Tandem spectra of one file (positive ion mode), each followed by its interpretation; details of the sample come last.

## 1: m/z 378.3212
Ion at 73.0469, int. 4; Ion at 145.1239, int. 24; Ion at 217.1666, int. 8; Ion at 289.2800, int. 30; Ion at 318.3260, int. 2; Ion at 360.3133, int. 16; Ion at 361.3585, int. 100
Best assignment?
Ion formula probably C20H44NO5+. A better scan would help confirm this. Some main peaks are unassigned, so the spectrum may be mixed. RT 12.0 min.

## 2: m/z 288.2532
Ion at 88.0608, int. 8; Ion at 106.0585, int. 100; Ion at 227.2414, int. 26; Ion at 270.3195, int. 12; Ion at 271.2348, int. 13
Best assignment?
Composition C16H34NO3+; not identified further. A better scan would help confirm this. Some main peaks are unassigned, so the spectrum may be mixed. RT 12.0 min.

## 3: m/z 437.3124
Ion at 210.1857, int. 4; Ion at 308.1967, int. 86 (C16H26N3O3+ (loss of C7H15NO)); Ion at 374.2436, int. 51 (C21H32N3O3+ (loss of C2H9NO)); Ion at 392.2542, int. 100 (C21H34N3O4+ (loss of C2H7N))
What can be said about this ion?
Ion formula probably C23H41N4O4+. Estimated probability 0.54. RT 12.0 min.

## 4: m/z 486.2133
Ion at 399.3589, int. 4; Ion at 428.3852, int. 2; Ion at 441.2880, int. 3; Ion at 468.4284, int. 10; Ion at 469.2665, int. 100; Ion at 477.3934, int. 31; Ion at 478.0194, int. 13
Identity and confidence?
Ion formula probably C26H32NO8+. A better scan would help confirm this. Some main peaks are unassigned, so the spectrum may be mixed. RT 12.1 min.

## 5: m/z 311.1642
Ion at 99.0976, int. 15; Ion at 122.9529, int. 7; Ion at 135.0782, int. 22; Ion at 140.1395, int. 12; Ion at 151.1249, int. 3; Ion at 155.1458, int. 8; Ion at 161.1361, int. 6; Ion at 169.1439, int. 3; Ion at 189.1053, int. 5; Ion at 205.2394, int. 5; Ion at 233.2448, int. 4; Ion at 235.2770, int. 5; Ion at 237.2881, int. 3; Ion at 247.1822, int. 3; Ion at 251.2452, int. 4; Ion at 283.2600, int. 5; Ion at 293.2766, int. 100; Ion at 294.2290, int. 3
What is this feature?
Composition C20H23O3+; not identified further. A better scan would help confirm this. Some main peaks are unassigned, so the spectrum may be mixed. RT 12.2 min.

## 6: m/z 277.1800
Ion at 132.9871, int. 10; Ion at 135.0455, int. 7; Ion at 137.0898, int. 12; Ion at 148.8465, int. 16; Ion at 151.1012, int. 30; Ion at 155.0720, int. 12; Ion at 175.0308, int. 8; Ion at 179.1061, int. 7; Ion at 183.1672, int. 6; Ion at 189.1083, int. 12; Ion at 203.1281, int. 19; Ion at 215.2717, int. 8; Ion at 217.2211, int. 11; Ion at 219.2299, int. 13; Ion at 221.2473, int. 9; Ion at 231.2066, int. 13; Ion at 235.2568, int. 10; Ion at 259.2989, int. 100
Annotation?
Composition C17H25O3+; not identified further. A better scan would help confirm this. Some main peaks are unassigned, so the spectrum may be mixed. RT 12.3 min.

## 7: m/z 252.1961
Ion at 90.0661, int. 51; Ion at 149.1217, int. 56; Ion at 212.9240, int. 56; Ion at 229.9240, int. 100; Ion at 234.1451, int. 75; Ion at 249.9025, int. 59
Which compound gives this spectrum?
Ion formula probably C15H26NO2+. A better scan would help confirm this. RT 12.4 min.

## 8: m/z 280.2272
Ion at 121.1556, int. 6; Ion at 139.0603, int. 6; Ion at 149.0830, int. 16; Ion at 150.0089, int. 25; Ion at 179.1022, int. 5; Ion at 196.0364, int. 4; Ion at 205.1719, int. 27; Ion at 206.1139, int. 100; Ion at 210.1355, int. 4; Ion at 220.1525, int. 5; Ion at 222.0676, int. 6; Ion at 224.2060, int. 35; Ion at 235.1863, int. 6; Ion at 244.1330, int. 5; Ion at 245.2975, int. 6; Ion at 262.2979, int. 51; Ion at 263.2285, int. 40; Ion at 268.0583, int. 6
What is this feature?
Ion formula probably C17H30NO2+. Some main peaks are unassigned, so the spectrum may be mixed. RT 12.5 min.

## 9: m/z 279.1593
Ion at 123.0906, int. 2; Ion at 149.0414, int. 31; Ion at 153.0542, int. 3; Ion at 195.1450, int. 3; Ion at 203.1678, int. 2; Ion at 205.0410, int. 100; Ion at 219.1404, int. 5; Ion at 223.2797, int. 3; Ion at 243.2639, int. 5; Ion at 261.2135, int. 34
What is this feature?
Composition C16H23O4+; not identified further. A better scan would help confirm this. Some main peaks are unassigned, so the spectrum may be mixed. RT 12.5 min.

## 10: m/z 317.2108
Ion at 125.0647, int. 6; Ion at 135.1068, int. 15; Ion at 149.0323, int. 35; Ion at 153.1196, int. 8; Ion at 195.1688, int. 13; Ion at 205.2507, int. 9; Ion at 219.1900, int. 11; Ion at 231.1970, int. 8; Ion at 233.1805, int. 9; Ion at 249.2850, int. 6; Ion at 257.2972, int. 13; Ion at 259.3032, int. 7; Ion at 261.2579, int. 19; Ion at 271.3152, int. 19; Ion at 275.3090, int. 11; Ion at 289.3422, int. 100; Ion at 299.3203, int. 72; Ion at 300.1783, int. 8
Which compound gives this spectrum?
Composition C20H29O3+; not identified further. A better scan would help confirm this. Some main peaks are unassigned, so the spectrum may be mixed. RT 12.7 min.

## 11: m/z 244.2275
Ion at 105.0694, int. 13 (C8H9+ (loss of C6H21NO2)); Ion at 106.0726, int. 8; Ion at 128.9536, int. 51; Ion at 141.1299, int. 7; Ion at 175.9590, int. 8; Ion at 226.2164, int. 22 (C14H28NO+ (loss of H2O)); Ion at 227.2010, int. 48 (C14H27O2+ (loss of NH3)); Ion at 244.2270, int. 100 (precursor)
Best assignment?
Composition C14H30NO2+; not identified further. Estimated probability 1.00. RT 12.7 min.

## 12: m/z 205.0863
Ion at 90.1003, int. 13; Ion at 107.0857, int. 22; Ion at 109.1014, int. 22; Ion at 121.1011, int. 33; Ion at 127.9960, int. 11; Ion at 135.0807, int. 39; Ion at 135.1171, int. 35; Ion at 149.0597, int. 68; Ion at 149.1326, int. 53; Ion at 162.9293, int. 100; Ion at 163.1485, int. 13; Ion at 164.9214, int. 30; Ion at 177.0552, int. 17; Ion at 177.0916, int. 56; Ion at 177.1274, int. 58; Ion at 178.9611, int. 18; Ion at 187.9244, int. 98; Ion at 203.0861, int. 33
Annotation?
Ion formula probably C12H13O3+. The call may need more than this one scan. RT 12.8 min.

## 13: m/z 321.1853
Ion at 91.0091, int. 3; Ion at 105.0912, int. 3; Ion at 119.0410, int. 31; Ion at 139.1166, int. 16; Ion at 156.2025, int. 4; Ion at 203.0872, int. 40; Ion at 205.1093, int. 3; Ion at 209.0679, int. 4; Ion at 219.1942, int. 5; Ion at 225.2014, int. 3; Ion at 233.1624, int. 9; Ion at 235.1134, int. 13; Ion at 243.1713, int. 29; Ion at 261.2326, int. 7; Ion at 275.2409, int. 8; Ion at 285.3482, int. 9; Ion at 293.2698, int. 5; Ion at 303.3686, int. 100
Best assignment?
Composition C22H25O2+; not identified further. A better scan would help confirm this. Some main peaks are unassigned, so the spectrum may be mixed. RT 12.8 min.

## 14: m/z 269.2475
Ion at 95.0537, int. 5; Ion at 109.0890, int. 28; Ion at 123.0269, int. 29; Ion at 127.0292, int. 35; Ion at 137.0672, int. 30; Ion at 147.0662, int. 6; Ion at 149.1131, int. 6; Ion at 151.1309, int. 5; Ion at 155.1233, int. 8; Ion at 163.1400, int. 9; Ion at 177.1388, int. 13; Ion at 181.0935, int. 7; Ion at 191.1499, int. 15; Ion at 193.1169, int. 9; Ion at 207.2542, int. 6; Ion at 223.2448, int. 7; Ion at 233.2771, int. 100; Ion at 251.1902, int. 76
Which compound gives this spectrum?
Composition C17H33O2+; not identified further. A better scan would help confirm this. Some main peaks are unassigned, so the spectrum may be mixed. RT 13.0 min.

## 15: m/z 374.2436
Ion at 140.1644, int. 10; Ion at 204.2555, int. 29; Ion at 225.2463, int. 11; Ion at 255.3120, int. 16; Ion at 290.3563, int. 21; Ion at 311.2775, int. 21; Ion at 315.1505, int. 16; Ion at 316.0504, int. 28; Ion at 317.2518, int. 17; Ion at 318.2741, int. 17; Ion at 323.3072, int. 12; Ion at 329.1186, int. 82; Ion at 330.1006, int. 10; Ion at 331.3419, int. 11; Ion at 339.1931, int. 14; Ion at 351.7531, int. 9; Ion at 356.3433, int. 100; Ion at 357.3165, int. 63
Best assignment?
Ion formula probably C21H32N3O3+. Another ion of the same compound would help confirm this. Some main peaks are unassigned, so the spectrum may be mixed. RT 13.0 min.

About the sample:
Species: Homo sapiens
MS platform: LTQ Orbitrap Velos
Method: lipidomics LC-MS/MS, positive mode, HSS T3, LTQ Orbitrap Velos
Treatment: icMERS-CoV infection
Time: 0 h
Material: primary lung fibroblasts
Data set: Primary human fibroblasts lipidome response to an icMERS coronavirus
